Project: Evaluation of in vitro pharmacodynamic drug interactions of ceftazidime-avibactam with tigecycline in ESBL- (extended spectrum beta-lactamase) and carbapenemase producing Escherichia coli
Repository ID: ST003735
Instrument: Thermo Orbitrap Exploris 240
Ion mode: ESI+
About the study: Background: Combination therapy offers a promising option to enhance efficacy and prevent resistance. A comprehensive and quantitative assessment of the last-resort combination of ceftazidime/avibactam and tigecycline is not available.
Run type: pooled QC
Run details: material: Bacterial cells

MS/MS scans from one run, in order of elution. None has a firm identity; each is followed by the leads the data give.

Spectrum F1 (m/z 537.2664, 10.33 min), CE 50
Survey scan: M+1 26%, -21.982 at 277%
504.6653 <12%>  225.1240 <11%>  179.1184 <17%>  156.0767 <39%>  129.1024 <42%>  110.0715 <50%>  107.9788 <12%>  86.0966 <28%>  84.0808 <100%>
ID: Small ions: 156.0767 C6H10N3O2+, 129.1024 C6H13N2O+, 110.0715 C5H8N3+, 86.0966 C5H12N+, 84.0808 C5H10N+.

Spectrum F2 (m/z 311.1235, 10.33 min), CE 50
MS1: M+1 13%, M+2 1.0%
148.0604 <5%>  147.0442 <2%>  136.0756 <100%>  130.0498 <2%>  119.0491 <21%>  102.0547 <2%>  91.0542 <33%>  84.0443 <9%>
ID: [M+H]+ of C14H18N2O6; probably tyrosylglutamic acid, NC(Cc1ccc(O)cc1)C(=O)NC(CCC(=O)O)C(=O)O or a near isomer. Estimated probability 0.77.
Fragment ions: 84.0443 C4H6NO+; 91.0542 C7H7+; 119.0491 C8H7O+ (C6H12N2O5 lost); 136.0756 C8H10NO+ (C6H9NO5 lost); 148.0604 C5H10NO4+ (C9H9NO2 lost)
Chance of each structure for C14H18N2O6 [M+H]+: 0.77 tyrosylglutamic acid, NC(Cc1ccc(O)cc1)C(=O)NC(CCC(=O)O)C(=O)O; 0.23 something else

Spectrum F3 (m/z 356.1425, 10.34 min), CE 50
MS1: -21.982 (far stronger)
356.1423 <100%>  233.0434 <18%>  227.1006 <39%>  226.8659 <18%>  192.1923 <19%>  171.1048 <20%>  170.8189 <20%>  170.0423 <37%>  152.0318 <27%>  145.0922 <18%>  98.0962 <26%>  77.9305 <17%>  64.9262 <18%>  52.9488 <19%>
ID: Ion formula probably C13H23N3NaO7+. A better scan would help confirm this. Estimated probability 0.87.
Fragment ions: 98.0962 C6H12N+; 152.0318 C5H7NNaO3+; 170.0423 C5H9NNaO4+ (C8H14N2O3 lost); 171.1048 C12H13N+•; 227.1006 C8H16N2NaO4+ (C5H7NO3 lost); 356.1423 precursor
Chance of each structure for C13H23N3O7 [M+Na]+: 0.12 Ser-Val-Glu, CC(C)C(NC(=O)C(N)CO)C(=O)NC(CCC(=O)O)C(=O)O; 0.03 CNCCCCC(NC(=O)NC(CCC(=O)O)C(=O)O)C(=O)O; 0.85 something else

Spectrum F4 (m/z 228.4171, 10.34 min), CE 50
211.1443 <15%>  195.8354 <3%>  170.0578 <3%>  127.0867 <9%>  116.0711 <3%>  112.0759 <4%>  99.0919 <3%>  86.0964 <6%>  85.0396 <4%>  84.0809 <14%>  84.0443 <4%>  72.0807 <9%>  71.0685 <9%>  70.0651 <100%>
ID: No annotation. The spectrum may be mixed.

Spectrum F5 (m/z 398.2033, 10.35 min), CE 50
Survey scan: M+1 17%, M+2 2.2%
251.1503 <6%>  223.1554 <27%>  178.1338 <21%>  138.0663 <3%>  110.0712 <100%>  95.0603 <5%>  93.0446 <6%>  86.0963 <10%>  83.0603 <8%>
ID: [M+H]+ of C17H27N5O6; a weak lead is CCC(C)C(NC(=O)C(N)Cc1cnc[nH]1)C(=O)NC(CCC(=O)O)C(=O)O or something close to it. Likely class: Polypeptides. Estimated probability 0.52.
Fragment ions: 83.0603 C4H7N2+; 86.0963 C5H12N+; 93.0446 C5H5N2+; 95.0603 C5H7N2+; 110.0712 C5H8N3+; 178.1338 C10H16N3+; 223.1554 C11H19N4O+ (C6H9NO5 lost); 251.1503 C12H19N4O2+ (C5H9NO4 lost)
Chance of each structure for C17H27N5O6 [M+H]+: 0.40 CCC(C)C(NC(=O)C(N)Cc1cnc[nH]1)C(=O)NC(CCC(=O)O)C(=O)O; 0.08 CC(C)CC(NC(=O)C(N)Cc1cnc[nH]1)C(=O)NC(CCC(=O)O)C(=O)O; 0.52 something else

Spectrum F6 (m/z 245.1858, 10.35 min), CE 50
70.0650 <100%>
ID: C12H25N2O3+; most likely C12H24N2O3 as [M+H]+. No structure assigned. A better scan would help confirm this. Estimated probability 0.88. The spectrum may be mixed.
Fragment ions: 70.0650 C4H8N+ (C8H17NO3 lost)

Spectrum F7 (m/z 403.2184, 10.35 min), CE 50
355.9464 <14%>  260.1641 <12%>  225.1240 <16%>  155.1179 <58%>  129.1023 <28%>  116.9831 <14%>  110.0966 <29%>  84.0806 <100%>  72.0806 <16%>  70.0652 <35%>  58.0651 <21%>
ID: C17H31N4O7+; most likely C17H30N4O7 as [M+H]+. No structure assigned. A better scan would help confirm this. Estimated probability 0.72.
Fragment ions: 58.0651 C3H8N+; 70.0652 C4H8N+; 72.0806 C4H10N+; 84.0806 C5H10N+; 110.0966 C7H12N+; 129.1023 C6H13N2O+; 155.1179 C8H15N2O+; 225.1240 C11H17N2O3+ (C6H14N2O4 lost); 260.1641 C16H22NO2+ (CH9N3O5 lost)

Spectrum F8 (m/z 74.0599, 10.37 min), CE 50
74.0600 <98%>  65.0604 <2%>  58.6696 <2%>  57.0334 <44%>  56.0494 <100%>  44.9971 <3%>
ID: C3H8NO+; most likely C3H7NO as [M+H]+. No structure assigned. Estimated probability 0.78.
Fragment ions: 56.0494 C3H6N+ (H2O lost); 57.0334 C3H5O+ (NH3 lost); 74.0600 precursor
Chance of each structure for C3H7NO [M+H]+: 0.28 2-aminoprop-2-en-1-ol, C=C(N)CO; 0.12 Propanamide, CCC(N)=O; 0.10 N-Methylacetamide, CNC(C)=O; 0.50 something else

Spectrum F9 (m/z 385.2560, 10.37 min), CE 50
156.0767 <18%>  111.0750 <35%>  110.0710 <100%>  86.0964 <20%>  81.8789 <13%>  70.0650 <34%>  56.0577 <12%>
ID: C17H33N6O4+; most likely C17H32N6O4 as [M+H]+. No structure assigned. Estimated probability 0.82. The spectrum may be mixed.
Fragment ions: 70.0650 C4H8N+; 86.0964 C5H12N+; 110.0710 C5H8N3+; 156.0767 C6H10N3O2+

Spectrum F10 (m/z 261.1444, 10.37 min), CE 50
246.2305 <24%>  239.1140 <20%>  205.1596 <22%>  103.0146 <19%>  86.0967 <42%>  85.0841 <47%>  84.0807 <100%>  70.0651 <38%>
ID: [M+H]+ of C11H20N2O5; a weak lead is Leu-Glu, CC(C)CC(N)C(=O)NC(CCC(=O)O)C(=O)O or something close to it. Estimated probability 0.59.
Fragment ions: 70.0651 C4H8N+ (C7H13NO5 lost); 84.0807 C5H10N+ (C6H11NO5 lost); 86.0967 C5H12N+ (C6H9NO5 lost); 103.0146 C2H3N2O3+ (C9H18O2 lost)

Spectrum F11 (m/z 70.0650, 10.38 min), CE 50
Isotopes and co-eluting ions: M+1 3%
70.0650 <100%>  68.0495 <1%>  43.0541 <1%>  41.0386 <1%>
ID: The ion is C4H8N+. Possibly formed in the source. Estimated probability 0.99.
Fragment ions: 41.0386 C3H5+ (CH3N lost); 43.0541 C3H7+ (HCN lost); 70.0650 precursor

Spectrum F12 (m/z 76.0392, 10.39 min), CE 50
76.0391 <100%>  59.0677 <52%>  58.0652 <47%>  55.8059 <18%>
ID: Ion formula probably C2H6NO2+.

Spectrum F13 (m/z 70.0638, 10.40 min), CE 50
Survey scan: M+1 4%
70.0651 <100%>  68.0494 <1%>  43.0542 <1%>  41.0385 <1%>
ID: Ion formula probably C4H8N+. Estimated probability 0.88.
Fragment ions: 41.0385 C3H5+ (CH3N lost); 43.0542 C3H7+ (HCN lost); 70.0651 precursor

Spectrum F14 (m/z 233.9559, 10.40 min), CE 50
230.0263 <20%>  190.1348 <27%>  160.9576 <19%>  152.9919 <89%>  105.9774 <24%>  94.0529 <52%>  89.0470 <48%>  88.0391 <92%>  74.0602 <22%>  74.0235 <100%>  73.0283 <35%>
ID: Unassigned.

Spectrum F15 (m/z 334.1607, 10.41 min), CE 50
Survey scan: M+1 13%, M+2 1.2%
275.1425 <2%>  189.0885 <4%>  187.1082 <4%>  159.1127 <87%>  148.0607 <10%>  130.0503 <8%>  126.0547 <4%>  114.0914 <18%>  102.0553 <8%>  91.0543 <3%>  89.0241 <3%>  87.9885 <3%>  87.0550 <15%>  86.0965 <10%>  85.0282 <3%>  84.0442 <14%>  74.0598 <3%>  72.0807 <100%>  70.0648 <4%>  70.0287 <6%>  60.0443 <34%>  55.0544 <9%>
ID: [M+H]+ of C13H23N3O7; a weak lead is Ser-Val-Glu, CC(C)C(NC(=O)C(N)CO)C(=O)NC(CCC(=O)O)C(=O)O or something close to it. Estimated probability 0.58.
Fragment ions: 55.0544 C4H7+; 60.0443 C2H6NO+; 70.0287 C3H4NO+; 72.0807 C4H10N+; 84.0442 C4H6NO+; 86.0965 C5H12N+; 87.0550 C3H7N2O+; 102.0553 C4H8NO2+; 114.0914 C6H12NO+; 126.0547 C6H8NO2+; 130.0503 C5H8NO3+; 148.0607 C5H10NO4+ (C8H14N2O3 lost); 159.1127 C7H15N2O2+ (C6H9NO5 lost); 187.1082 C8H15N2O3+ (C5H9NO4 lost)
Chance of each structure for C13H23N3O7 [M+H]+: 0.58 Ser-Val-Glu, CC(C)C(NC(=O)C(N)CO)C(=O)NC(CCC(=O)O)C(=O)O; 0.42 something else

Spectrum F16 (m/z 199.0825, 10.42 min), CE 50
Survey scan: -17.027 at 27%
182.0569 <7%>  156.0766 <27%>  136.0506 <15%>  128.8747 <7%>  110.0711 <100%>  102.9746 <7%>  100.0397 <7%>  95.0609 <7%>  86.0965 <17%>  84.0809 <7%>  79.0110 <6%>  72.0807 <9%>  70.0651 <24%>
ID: [M+H]+ of C7H10N4O3; best candidate, uncertain: 2-(carbamoylamino)-3-(1H-imidazol-5-yl)propanoic acid, NC(=O)NC(Cc1cnc[nH]1)C(=O)O. Estimated probability 0.67.
Fragment ions: 70.0651 C4H8N+ (C3H3N3O3 lost); 72.0807 C4H10N+ (C3HN3O3 lost); 84.0809 C5H10N+ (C2HN3O3 lost); 95.0609 C5H7N2+ (C2H4N2O3 lost); 100.0397 C4H6NO2+ (C3H5N3O lost); 110.0711 C5H8N3+ (C2H3NO3 lost); 136.0506 C6H6N3O+ (CH5NO2 lost); 156.0766 C6H10N3O2+ (HNCO lost); 182.0569 C7H8N3O3+ (NH3 lost)
Chance of each structure for C7H10N4O3 [M+H]+: 0.67 2-(carbamoylamino)-3-(1H-imidazol-5-yl)propanoic acid, NC(=O)NC(Cc1cnc[nH]1)C(=O)O; 0.33 something else
